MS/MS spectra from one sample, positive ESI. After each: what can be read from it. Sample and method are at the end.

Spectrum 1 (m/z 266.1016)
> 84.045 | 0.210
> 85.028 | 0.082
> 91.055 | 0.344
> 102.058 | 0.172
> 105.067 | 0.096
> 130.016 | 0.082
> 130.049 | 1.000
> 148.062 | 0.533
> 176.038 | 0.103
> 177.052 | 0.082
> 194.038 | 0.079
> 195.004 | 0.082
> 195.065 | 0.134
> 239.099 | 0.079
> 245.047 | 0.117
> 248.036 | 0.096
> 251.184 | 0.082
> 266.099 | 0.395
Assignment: Ion C13H16NO5+, likely [M+H]+ of C13H15NO5; structure open. This scan alone may not settle the call. tR 2.1 min.
Ranked candidates for C13H15NO5 [M+H]+: N-Phenylacetylglutamic acid, O=C(O)CCC(NC(=O)Cc1ccccc1)C(=O)O, p=28%; CC(C(=O)O)C(NC(=O)Cc1ccccc1)C(=O)O (in silico), p=4%; none of these, p=68%
Assigned peaks: 266.099 C13H16NO5+ precursor; 195.065 C10H11O4+ (loss of C3H5NO); 148.062 C5H10NO4+ (loss of C8H6O); 130.049 C5H8NO3+ (loss of C8H8O2); 91.055 C7H7+ (loss of C6H9NO5); 85.028 C4H5O2+ (loss of C9H11NO3); 84.045 C4H6NO+ (loss of C9H10O4)

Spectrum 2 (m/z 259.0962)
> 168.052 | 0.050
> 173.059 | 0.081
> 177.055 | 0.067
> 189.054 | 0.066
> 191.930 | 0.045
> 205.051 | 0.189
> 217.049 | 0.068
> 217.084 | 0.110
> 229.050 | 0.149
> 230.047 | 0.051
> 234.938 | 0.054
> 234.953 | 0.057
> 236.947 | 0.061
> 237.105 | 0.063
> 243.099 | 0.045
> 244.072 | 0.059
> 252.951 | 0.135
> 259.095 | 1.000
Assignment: Ion formula C15H15O4+; adduct and structure open. tR 2.1 min.

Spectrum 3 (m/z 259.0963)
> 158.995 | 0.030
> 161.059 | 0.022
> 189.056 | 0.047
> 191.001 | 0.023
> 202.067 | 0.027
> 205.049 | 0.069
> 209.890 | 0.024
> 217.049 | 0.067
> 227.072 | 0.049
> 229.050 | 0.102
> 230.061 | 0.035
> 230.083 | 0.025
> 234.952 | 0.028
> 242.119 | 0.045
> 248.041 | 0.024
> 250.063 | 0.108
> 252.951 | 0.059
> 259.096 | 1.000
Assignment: Ion formula probably C15H15O4+. tR 2.2 min.

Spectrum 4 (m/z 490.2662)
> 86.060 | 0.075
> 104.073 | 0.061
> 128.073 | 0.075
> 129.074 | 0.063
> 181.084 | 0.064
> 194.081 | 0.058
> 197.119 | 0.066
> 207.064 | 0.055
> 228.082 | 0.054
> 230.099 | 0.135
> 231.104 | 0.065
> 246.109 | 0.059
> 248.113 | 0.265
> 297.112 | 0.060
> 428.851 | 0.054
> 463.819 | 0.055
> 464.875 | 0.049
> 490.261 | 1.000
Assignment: Low-mass fragments fit 86.060 C4H8NO+. tR 2.2 min.

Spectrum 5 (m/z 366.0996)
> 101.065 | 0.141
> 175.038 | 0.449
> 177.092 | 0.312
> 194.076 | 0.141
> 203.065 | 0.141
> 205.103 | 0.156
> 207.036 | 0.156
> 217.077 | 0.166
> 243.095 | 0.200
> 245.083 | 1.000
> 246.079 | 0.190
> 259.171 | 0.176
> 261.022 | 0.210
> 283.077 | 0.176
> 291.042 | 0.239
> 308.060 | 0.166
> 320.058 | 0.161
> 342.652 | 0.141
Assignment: Ion C17H20NO6S+, likely [M+H]+ of C17H19NO6S; structure open. This scan alone may not settle the call. tR 2.1 min.
Assigned peaks: 320.058 C15H14NO5S+ (loss of C2H6O); 308.060 C14H14NO5S+ (loss of C3H6O); 261.022 C13H9O4S+ (loss of C4H11NO2); 246.079 C10H16NO4S+ (loss of C7H4O2); 205.103 C13H17S+ (loss of C4H3NO6); 177.092 C11H13O2+ (loss of C6H7NO4S); 175.038 C10H7O3+ (loss of C7H13NO3S)

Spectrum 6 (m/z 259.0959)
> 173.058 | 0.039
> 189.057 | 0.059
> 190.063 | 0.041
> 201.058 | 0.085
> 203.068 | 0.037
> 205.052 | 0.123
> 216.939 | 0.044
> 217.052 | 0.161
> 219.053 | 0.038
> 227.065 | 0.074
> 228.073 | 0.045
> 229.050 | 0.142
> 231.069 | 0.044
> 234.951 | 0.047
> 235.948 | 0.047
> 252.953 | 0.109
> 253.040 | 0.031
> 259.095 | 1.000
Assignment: Ion formula C15H15O4+; adduct and structure open. tR 2.1 min.

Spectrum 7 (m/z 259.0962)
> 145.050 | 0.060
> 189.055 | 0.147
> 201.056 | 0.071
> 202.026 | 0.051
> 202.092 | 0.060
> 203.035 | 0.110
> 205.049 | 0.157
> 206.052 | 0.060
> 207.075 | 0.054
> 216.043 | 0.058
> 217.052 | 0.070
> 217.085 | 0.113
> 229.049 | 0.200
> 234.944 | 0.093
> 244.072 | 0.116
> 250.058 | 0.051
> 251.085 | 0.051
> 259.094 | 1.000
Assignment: Ion formula C15H15O4+; adduct and structure open. tR 2.1 min.

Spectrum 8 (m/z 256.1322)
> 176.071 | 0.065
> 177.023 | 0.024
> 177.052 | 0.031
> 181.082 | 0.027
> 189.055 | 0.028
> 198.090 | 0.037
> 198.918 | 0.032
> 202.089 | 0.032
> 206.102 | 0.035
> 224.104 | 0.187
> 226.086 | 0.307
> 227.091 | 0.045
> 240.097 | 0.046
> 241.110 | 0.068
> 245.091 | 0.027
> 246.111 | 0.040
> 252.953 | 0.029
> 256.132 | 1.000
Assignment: Ion formula probably C16H18NO2+. This scan alone may not settle the call. tR 2.0 min.
Ranked candidates for C16H17NO2 [M+H]+: Coumarin 102, Cc1cc(=O)oc2c3c4c(cc12)CCCN4CCC3, p=22%; none of these, p=78%
Assigned peaks: 256.132 C16H18NO2+ precursor; 226.086 C14H12NO2+ (loss of C2H6); 198.090 C13H12NO+ (loss of C3H6O); 176.071 C10H10NO2+ (loss of C6H8)

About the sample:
Sample origin: Citrus sinensis
MS platform: maXis 4G
Preparation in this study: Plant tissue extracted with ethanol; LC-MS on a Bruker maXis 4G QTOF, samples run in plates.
Material: Roots
Strain: Parson Brown
Health: Survivor
Genotype: rootstock: Sour Orange
Hlb disease rating: 1.5
Data set: UCR citrus Valencia Citron 2D leaf mapping
Tags: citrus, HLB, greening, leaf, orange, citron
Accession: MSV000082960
